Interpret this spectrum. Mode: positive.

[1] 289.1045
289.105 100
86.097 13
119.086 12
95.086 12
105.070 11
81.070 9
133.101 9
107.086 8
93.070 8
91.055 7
Small ions: 133.101 C10H13+, 119.086 C9H11+, 107.086 C8H11+, 105.070 C8H9+, 95.086 C7H11+, 93.070 C7H9+, 91.055 C7H7+, 86.097 C5H12N+, 81.070 C6H9+. It comes off at 10.1 min.

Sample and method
Source: Streptomyces scabies
Mass spectrometer: Q Exactive
Genotype: knockout
Extract: methanol
Medium: MYM
Study: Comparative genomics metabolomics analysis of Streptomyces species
